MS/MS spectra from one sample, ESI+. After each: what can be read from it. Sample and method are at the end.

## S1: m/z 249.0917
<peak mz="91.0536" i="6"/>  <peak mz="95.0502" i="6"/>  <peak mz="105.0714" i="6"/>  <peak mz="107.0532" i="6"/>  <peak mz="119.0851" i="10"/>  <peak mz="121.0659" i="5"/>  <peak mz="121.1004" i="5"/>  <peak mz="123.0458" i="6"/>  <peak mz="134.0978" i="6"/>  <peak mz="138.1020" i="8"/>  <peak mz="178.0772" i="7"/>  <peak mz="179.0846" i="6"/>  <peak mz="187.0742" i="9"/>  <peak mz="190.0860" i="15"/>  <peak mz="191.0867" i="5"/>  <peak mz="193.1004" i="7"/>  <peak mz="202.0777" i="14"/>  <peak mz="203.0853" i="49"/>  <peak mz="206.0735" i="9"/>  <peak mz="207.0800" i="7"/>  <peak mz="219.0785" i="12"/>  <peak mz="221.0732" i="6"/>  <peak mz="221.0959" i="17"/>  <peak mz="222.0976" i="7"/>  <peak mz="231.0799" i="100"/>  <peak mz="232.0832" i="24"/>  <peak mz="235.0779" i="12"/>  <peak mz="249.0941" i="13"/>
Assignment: C17H13O2+; most likely C17H12O2 as [M+H]+. No structure assigned. It comes off at 219 s.
Structure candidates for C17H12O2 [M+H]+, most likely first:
  3,3'-spirobi[indene]-4,4'-diol, Oc1cccc2c1C1(C=C2)C=Cc2cccc(O)c21 0.08
  10,12-dihydrobenzo[b]xanthen-9-one, O=C1C=Cc2cc3c(cc2C1)Cc1ccccc1O3 0.06
  something else 0.86
Peak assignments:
  91.0536 C7H7+
  95.0502 C6H7O+
  193.1004 C15H13+ loss of C2O2
  202.0777 C16H10+•
  203.0853 C16H11+ loss of CH2O2
  207.0800 C15H11O+ loss of C2H2O
  221.0959 C16H13O+ loss of CO
  231.0799 C17H11O+ loss of H2O
  249.0941 C17H13O2+ precursor

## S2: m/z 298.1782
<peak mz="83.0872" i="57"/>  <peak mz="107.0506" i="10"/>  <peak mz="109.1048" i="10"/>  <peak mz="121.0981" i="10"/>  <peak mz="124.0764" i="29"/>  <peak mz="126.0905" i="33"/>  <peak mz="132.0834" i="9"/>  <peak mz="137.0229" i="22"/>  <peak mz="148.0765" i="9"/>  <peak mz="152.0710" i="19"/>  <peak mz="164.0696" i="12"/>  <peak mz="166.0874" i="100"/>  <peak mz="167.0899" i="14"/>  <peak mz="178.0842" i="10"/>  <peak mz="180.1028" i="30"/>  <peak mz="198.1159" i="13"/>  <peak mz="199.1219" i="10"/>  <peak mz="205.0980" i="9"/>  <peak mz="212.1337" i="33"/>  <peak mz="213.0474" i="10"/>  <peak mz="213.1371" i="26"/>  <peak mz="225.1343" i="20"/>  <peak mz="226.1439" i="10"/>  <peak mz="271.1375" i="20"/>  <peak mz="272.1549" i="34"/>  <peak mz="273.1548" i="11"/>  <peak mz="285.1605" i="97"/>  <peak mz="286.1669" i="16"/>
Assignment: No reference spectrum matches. No confident formula. Fragments with one fitting formula: 166.0874 C9H12NO2+, 152.0710 C8H10NO2+, 124.0764 C7H10NO+. It comes off at 250 s.

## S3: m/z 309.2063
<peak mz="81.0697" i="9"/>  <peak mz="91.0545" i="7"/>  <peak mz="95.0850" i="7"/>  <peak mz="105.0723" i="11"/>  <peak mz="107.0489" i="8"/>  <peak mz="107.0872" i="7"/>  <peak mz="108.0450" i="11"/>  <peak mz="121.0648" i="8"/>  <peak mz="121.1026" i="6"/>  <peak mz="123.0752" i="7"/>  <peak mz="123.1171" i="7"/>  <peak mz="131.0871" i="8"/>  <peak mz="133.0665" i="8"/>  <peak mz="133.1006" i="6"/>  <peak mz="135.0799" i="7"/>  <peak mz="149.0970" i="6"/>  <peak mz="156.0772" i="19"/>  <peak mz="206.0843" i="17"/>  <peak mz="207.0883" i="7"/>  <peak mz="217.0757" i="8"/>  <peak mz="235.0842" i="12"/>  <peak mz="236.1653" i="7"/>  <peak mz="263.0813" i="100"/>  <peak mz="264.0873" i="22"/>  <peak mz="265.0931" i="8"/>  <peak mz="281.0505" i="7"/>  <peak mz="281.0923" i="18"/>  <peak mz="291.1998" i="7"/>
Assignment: Tentative composition C18H29O4+. This scan alone may not settle the call. Some main peaks are unassigned, so the spectrum may be mixed. It comes off at 245 s.

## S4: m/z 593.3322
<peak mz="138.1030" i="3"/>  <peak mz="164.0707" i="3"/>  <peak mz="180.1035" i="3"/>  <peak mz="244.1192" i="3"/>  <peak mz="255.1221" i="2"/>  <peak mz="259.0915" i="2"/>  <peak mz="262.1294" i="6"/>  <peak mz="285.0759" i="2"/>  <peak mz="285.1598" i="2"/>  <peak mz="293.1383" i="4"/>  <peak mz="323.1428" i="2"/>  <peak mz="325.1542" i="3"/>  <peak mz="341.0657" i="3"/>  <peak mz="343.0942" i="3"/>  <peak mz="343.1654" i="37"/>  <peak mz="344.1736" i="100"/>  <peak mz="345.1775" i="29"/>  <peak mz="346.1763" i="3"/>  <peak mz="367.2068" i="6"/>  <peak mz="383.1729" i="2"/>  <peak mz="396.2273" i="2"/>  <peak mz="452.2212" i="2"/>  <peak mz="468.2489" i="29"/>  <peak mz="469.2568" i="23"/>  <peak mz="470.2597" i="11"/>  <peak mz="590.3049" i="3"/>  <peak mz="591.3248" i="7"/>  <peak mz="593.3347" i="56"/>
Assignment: C33H45N4O6+; most likely C33H44N4O6 as [M+H]+. No structure assigned. Class: Tetrapyrroles and derivatives. It comes off at 247 s.
Structure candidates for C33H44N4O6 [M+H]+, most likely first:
  CCC1=C(C)C(=O)NC1CC1=NC(=Cc2[nH]c(CC3NC(=O)C(CC)C3C)c(C)c2CCC(=O)O)C(CCC(=O)O)=C1C (in silico) 0.12
  CCC=C(C)C(Cc1[nH]c(C=C2N=C(CC3NC(=O)C(C)=C3CC)C(C)=C2CCC(=O)O)c(CCC(=O)O)c1C)NC=O 0.04
  something else 0.84
Peak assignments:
  262.1294 C11H20NO6+
  343.1654 C19H23N2O4+
  344.1736 C19H24N2O4+•
  367.2068 C27H27O+
  468.2489 C26H34N3O5+
  593.3347 C33H45N4O6+ precursor

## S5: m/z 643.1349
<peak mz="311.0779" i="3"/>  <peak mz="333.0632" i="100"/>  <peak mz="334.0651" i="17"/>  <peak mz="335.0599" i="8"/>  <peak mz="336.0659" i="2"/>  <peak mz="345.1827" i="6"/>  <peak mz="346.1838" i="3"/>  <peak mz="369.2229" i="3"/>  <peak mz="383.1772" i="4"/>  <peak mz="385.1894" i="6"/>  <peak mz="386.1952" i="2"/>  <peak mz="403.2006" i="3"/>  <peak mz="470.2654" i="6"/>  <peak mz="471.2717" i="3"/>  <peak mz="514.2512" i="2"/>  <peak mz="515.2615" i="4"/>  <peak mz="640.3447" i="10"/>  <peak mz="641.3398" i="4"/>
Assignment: Likely Sulfadimethoxine, COc1cc(NS(=O)(=O)c2ccc(N)cc2)nc(OC)n1 (C12H14N4O4S, [2M+Na]+). Class: Benzene and substituted derivatives. Another ion of the same compound would help confirm this. It comes off at 235 s.

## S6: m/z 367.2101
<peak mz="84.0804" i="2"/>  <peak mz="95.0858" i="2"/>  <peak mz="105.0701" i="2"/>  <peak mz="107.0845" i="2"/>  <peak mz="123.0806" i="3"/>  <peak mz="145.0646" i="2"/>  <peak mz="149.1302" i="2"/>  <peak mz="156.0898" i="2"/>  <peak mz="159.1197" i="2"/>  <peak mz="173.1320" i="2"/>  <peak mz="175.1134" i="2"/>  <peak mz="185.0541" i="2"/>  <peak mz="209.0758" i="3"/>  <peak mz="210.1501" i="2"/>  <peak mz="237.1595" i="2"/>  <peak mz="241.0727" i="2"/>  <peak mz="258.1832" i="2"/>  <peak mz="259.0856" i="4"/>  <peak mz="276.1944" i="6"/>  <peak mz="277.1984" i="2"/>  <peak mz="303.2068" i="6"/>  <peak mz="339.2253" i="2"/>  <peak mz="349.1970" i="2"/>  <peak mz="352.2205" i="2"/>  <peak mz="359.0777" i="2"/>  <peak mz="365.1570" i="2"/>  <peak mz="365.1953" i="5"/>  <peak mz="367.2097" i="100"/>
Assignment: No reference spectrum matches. No confident formula. Fragments with one fitting formula: 173.1320 C13H17+, 105.0701 C8H9+, 95.0858 C7H11+, 84.0804 C5H10N+. Commonly read as 84.0804 (lysine or pipecolate immonium), though other structures fit. It comes off at 243 s.

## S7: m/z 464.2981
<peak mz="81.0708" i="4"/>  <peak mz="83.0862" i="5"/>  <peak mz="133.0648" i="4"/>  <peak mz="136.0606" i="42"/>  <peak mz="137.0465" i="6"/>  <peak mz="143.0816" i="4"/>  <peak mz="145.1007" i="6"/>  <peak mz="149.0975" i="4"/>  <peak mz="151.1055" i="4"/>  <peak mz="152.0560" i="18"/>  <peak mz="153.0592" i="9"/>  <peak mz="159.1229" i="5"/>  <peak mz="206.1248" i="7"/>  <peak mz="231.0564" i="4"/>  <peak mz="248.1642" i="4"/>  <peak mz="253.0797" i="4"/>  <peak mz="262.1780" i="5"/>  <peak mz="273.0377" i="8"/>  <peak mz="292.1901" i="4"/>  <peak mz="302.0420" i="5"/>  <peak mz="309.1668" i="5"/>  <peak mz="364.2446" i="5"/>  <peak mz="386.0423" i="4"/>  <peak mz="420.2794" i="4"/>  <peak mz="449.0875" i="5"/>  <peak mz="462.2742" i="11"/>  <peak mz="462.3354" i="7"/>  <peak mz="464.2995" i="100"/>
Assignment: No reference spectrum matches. No confident formula. Fragments with one fitting formula: 145.1007 C11H13+, 143.0816 C6H11N2O2+, 83.0862 C6H11+, 81.0708 C6H9+. It comes off at 253 s.

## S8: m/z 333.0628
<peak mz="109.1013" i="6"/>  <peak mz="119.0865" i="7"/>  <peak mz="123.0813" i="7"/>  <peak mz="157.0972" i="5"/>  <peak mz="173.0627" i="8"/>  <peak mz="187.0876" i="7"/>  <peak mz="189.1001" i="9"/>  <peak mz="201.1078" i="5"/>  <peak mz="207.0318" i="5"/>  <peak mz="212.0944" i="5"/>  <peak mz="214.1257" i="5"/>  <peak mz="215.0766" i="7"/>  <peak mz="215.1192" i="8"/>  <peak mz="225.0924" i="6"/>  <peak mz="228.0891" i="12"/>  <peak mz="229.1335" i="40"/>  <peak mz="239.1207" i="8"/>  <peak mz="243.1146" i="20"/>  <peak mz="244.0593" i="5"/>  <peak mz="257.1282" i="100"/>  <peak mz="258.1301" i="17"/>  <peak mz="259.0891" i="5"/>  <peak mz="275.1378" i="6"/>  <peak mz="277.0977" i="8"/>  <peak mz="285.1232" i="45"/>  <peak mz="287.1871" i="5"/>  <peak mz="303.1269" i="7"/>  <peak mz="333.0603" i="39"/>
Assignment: Ion formula C12H14N4NaO4S+; adduct and structure open. Another ion of the same compound would help confirm this. Some main peaks are unassigned, so the spectrum may be mixed. It comes off at 235 s.

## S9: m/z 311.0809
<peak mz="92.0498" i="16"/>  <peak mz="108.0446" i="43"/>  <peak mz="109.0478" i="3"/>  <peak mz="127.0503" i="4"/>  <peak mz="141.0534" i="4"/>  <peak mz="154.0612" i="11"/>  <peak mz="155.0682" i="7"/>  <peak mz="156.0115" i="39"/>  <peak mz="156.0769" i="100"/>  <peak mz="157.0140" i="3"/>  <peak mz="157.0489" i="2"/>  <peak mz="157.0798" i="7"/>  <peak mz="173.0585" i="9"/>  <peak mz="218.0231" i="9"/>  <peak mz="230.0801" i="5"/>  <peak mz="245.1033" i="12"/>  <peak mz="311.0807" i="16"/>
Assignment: Likely Sulfadimethoxine, COc1cc(NS(=O)(=O)c2ccc(N)cc2)nc(OC)n1 (C12H14N4O4S, [M+H]+). Class: Benzene and substituted derivatives. It comes off at 235 s.
Structure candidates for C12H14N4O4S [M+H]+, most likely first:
  Sulfadimethoxine, COc1cc(NS(=O)(=O)c2ccc(N)cc2)nc(OC)n1 0.79
  sulphamoprine, COc1cc(OC)nc(NS(=O)(=O)c2ccc(N)cc2)n1 0.09
  Sulfadoxine, COc1ncnc(NS(=O)(=O)c2ccc(N)cc2)c1OC 0.05
  something else 0.07
Peak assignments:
  92.0498 C6H6N+ (piece *c1ccc(N)cc1)
  108.0446 C6H6NO+
  127.0503 C5H7N2O2+
  154.0612 C6H8N3O2+ (piece *Nc1cc(OC)nc(OC)n1)
  156.0115 C6H6NO2S+ (piece *S(=O)(=O)c1ccc(N)cc1)
  156.0769 C6H10N3O2+ (piece *Nc1cc(OC)nc(OC)n1)
  218.0231 C6H8N3O4S+ (piece *S(=O)(=O)Nc1cc(OC)nc(OC)n1)
  245.1033 C12H13N4O2+ loss of H2O2S
  311.0807 C12H15N4O4S+ precursor

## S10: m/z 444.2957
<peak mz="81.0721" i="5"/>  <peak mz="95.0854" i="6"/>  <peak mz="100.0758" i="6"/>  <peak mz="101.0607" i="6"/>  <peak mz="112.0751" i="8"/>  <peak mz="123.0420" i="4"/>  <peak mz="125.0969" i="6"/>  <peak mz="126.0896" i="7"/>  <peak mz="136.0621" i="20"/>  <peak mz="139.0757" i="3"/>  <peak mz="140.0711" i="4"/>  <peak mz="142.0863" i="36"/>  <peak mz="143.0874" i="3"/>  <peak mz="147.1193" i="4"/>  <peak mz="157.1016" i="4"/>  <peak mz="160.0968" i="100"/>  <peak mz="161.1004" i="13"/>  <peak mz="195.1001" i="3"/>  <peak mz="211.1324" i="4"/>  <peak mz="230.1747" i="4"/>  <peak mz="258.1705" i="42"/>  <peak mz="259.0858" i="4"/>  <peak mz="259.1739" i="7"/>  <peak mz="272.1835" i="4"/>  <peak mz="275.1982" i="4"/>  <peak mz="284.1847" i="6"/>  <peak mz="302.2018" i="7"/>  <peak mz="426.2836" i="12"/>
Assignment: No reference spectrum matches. No confident formula. Fragments with one fitting formula: 125.0969 C8H13O+, 95.0854 C7H11+. It comes off at 245 s.

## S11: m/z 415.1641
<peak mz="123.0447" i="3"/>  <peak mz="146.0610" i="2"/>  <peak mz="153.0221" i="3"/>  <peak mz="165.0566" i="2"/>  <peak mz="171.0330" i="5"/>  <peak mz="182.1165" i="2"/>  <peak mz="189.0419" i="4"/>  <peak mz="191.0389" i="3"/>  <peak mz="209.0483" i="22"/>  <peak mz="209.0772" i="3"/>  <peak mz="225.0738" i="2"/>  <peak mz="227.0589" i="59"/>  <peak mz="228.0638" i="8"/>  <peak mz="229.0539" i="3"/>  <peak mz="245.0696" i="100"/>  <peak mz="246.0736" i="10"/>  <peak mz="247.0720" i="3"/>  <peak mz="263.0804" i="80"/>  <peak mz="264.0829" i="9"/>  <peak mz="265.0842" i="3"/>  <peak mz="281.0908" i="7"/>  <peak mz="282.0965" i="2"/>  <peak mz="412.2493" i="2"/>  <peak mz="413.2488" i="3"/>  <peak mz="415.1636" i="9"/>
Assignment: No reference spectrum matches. Tentative formulas, best first: C17H27N4O6S+ (score 0.08, explains 97%). It comes off at 216 s.

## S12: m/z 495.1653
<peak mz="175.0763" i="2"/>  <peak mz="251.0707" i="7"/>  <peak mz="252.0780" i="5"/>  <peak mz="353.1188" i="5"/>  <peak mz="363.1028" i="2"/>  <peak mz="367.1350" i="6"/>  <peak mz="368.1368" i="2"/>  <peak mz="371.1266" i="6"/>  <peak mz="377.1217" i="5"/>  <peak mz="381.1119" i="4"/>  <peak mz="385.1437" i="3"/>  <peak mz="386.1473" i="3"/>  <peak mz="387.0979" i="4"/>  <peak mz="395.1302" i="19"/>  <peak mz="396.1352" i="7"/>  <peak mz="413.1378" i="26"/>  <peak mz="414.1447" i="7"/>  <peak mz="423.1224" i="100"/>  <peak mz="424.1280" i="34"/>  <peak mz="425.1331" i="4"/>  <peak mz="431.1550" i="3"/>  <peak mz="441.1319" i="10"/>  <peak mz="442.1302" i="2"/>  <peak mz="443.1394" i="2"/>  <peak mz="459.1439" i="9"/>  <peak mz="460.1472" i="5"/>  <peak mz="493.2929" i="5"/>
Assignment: Tentative composition C27H27O9+. It comes off at 233 s.
Peak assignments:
  251.0707 C16H11O3+
  353.1188 C24H17O3+
  367.1350 C25H19O3+
  371.1266 C24H19O4+
  377.1217 C19H21O8+
  395.1302 C26H19O4+
  413.1378 C26H21O5+ loss of CH6O4
  423.1224 C27H19O5+ loss of H8O4
  441.1319 C27H21O6+ loss of 3 H2O
  459.1439 C27H23O7+ loss of 2 H2O

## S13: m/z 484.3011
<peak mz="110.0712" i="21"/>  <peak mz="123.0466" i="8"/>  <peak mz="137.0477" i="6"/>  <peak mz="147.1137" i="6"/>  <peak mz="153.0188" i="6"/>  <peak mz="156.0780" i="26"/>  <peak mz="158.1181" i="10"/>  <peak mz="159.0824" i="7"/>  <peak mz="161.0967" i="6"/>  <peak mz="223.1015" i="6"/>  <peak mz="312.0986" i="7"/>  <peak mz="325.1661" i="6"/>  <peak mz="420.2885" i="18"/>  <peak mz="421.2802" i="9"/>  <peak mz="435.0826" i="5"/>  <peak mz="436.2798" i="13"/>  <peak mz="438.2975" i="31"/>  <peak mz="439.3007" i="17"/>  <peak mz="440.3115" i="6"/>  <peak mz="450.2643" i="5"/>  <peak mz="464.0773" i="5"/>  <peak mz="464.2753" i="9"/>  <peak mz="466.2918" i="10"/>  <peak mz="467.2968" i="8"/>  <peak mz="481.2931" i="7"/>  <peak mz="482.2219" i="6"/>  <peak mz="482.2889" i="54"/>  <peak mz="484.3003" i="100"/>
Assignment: Tentative composition C24H42N3O7+. Another ion of the same compound would help confirm this. It comes off at 229 s.
Peak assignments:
  110.0712 C5H8N3+
  137.0477 C7H7NO2+•
  147.1137 C6H15N2O2+
  153.0188 C7H5O4+
  158.1181 C8H16NO2+
  161.0967 C11H13O+
  325.1661 C17H25O6+
  420.2885 C23H38N3O4+ loss of CH2O2 + H2O
  436.2798 C23H38N3O5+ loss of CH4O2
  438.2975 C23H40N3O5+ loss of CH2O2
  440.3115 C23H42N3O5+ loss of CO2
  466.2918 C24H40N3O6+ loss of H2O
  484.3003 C24H42N3O7+ precursor

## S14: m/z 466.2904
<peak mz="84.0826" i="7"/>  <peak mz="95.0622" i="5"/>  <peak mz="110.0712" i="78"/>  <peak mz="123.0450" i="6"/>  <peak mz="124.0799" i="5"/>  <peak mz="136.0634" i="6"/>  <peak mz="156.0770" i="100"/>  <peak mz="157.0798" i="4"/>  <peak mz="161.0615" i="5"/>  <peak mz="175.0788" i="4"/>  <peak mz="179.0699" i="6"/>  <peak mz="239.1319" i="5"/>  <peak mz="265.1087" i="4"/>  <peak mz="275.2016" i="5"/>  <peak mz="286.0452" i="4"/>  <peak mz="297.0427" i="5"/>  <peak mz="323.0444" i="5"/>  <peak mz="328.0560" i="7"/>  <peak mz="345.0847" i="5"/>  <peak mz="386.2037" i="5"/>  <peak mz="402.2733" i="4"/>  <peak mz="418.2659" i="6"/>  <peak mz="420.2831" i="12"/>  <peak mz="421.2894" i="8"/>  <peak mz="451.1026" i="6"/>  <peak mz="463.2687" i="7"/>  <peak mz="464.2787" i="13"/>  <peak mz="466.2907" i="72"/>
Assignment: Tentative composition C24H40N3O6+. This scan alone may not settle the call. It comes off at 229 s.
Peak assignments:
  110.0712 C5H8N3+
  156.0770 C6H10N3O2+
  179.0699 C10H11O3+
  265.1087 C14H17O5+
  275.2016 C18H27O2+
  466.2907 C24H40N3O6+ precursor

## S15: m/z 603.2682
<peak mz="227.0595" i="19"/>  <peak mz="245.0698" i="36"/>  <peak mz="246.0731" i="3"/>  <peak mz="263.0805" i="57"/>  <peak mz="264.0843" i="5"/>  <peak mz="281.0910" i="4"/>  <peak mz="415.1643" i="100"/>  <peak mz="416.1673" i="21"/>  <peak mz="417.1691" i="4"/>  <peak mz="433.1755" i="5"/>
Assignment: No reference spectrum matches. Tentative formulas, best first: C32H40N2NaO8+ (score 0.17, explains 98%). It comes off at 215 s.

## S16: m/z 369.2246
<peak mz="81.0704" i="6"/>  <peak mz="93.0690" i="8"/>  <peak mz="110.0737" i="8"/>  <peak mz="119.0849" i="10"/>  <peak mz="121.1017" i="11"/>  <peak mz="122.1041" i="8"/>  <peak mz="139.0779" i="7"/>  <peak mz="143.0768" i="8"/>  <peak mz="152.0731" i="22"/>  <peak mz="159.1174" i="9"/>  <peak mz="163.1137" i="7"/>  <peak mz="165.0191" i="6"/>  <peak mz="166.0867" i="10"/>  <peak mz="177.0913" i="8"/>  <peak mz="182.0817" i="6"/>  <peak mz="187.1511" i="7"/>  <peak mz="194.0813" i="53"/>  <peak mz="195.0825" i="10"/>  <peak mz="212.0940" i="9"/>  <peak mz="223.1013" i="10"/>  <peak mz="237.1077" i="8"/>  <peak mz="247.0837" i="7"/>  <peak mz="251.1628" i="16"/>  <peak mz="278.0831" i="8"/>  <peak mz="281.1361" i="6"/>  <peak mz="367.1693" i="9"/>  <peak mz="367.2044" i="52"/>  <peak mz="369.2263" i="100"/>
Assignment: Tentative composition C18H34NaO6+. This scan alone may not settle the call. It comes off at 231 s.

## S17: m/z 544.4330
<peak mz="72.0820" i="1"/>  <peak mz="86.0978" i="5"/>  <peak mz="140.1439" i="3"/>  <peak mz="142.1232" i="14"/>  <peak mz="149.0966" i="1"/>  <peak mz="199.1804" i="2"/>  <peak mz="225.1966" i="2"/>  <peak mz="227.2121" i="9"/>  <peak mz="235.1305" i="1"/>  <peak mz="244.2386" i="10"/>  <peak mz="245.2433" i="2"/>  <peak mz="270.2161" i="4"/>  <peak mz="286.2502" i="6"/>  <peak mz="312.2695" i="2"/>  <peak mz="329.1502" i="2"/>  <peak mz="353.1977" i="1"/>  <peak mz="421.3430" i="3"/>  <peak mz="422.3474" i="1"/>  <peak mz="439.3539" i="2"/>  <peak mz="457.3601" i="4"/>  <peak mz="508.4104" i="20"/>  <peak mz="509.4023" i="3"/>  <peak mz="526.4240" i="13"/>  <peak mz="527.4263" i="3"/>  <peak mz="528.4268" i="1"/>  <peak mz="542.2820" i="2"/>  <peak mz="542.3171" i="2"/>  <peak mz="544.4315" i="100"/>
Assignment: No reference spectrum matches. Tentative formulas, best first: C29H58N3O6+ (score 0.53, explains 61%). The first would be C29H57N3O6 as [M+H]+. Under C29H58N3O6+: assigned ions: 526.4240 C29H56N3O5+, 508.4104 C29H54N3O4+, 439.3539 C25H47N2O4+, 286.2502 C15H32N3O2+, 244.2386 C13H30N3O+, 235.1305 C9H19N2O5+, 227.2121 C13H27N2O+, 225.1966 C13H25N2O+, 199.1804 C11H23N2O+, 149.0966 C10H13O+, 142.1232 C8H16NO+, 140.1439 C9H18N+. Losses from the precursor: H2O to 526.4240. It comes off at 254 s.

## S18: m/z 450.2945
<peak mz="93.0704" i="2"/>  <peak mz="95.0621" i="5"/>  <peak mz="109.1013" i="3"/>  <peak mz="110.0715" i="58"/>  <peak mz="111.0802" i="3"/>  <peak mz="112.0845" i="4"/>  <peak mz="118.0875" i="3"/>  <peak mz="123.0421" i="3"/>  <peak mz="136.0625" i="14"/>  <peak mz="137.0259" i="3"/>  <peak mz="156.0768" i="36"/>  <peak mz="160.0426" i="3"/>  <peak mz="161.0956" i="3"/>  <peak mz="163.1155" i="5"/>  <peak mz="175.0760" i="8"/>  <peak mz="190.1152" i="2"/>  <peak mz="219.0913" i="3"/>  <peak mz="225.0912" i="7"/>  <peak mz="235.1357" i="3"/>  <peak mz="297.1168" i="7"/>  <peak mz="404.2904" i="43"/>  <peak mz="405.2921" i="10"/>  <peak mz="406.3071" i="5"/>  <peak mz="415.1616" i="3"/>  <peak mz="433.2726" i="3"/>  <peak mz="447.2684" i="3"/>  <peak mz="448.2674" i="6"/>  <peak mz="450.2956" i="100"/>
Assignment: Tentative composition C24H40N3O5+. This scan alone may not settle the call. It comes off at 253 s.
Peak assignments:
  93.0704 C7H9+
  109.1013 C8H13+
  110.0715 C5H8N3+
  111.0802 C7H11O+
  136.0625 C7H8N2O+•
  156.0768 C6H10N3O2+
  161.0956 C11H13O+
  175.0760 C11H11O2+
  219.0913 C15H11N2+
  225.0912 C15H13O2+
  404.2904 C23H38N3O3+ loss of CH2O2
  406.3071 C23H40N3O3+ loss of CO2
  433.2726 C24H37N2O5+ loss of NH3
  450.2956 C24H40N3O5+ precursor

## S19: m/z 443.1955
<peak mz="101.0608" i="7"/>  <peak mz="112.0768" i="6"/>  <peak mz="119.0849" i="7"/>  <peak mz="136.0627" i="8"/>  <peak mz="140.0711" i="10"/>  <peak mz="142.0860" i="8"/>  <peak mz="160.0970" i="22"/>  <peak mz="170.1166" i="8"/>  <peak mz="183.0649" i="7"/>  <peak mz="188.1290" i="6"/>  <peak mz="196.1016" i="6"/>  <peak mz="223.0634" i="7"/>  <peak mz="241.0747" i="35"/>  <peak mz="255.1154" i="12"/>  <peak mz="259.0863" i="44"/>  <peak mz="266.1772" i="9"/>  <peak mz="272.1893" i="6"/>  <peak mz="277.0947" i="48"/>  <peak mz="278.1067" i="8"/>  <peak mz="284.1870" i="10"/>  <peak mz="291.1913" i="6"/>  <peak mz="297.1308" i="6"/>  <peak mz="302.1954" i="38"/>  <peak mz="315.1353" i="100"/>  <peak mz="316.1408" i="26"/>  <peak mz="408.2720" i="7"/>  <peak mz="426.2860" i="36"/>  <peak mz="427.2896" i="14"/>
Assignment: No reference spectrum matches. No confident formula. Fragments with one fitting formula: 140.0711 C7H10NO2+, 119.0849 C9H11+. It comes off at 242 s.

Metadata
Organism or sample type: Ceratotherium simum simum
MS platform: maXis
Study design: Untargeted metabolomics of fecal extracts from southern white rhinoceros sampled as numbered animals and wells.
Sample metadata: material: feces; extract: methanol; method: C18 RP-UHPLC, positive mode, Bruker maXis Impact
Title: SD Zoo - TheWilds - Maxis
Repository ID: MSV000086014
